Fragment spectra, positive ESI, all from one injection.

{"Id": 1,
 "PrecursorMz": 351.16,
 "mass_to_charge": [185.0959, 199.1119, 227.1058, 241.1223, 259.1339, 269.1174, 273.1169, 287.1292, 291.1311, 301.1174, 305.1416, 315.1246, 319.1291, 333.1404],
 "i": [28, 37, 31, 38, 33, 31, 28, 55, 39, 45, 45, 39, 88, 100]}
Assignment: No confident match or formula. Retention time: 4.1 min.

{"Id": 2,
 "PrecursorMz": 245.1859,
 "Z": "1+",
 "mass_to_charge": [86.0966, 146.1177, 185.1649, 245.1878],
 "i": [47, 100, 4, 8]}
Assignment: Fragments with one fitting formula: 86.0966 C5H12N+. Often a marker: 86.0966 (leucine or isoleucine immonium); isomers are possible. Retention time: 4.2 min.

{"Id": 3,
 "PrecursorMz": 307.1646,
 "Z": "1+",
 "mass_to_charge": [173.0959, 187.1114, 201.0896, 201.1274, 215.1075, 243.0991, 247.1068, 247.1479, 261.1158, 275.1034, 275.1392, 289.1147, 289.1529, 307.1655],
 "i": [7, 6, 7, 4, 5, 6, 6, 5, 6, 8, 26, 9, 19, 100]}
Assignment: No confident match or formula. Retention time: 4.1 min.

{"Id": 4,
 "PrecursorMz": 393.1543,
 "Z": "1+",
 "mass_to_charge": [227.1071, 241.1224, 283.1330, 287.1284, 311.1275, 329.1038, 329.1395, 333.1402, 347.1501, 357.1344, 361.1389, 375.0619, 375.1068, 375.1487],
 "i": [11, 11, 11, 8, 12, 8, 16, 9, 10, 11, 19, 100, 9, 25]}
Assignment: Not annotated. Retention time: 4.2 min.

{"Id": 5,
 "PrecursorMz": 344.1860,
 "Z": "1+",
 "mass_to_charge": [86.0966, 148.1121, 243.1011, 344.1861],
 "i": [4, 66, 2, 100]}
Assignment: Fragments with one fitting formula: 148.1121 C10H14N+, 86.0966 C5H12N+. Retention time: 4.2 min.

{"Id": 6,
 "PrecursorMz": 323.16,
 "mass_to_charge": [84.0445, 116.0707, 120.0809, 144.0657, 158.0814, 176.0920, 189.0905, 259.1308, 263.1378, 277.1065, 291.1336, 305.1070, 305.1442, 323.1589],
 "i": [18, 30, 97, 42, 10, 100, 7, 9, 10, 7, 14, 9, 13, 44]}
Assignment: Fragments with one fitting formula: 144.0657 C6H10NO3+, 120.0809 C8H10N+, 116.0707 C5H10NO2+, 84.0445 C4H6NO+. Often a marker: 120.0809 (phenylalanine immonium), 84.0445 (glutamate or glutamine fragment); isomers are possible. Retention time: 4.2 min.

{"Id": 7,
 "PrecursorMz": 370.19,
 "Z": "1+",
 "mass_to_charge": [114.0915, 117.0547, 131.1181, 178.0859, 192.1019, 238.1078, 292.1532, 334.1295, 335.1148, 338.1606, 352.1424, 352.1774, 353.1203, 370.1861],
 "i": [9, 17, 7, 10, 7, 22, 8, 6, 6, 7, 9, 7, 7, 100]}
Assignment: Fragments with one fitting formula: 117.0547 C5H9O3+. Retention time: 4.1 min.

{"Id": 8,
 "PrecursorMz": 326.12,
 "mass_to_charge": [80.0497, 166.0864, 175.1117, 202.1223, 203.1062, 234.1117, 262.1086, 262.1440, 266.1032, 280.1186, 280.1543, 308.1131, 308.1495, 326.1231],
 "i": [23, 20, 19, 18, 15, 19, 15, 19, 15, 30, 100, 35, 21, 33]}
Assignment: Reads as metal adduct ion. Retention time: 4.1 min.

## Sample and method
Source given for the study: environmental samples
MS platform: Q Exactive
Preparation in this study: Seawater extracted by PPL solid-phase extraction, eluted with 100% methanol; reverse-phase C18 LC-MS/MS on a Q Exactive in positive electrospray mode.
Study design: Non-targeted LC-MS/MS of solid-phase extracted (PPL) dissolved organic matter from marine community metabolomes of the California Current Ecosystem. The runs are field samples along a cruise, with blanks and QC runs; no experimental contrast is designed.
Run details: material: seawater dissolved organic matter; method: C18 reverse phase, positive ESI, Q Exactive; extract: PPL solid-phase extraction, methanol elution
Project: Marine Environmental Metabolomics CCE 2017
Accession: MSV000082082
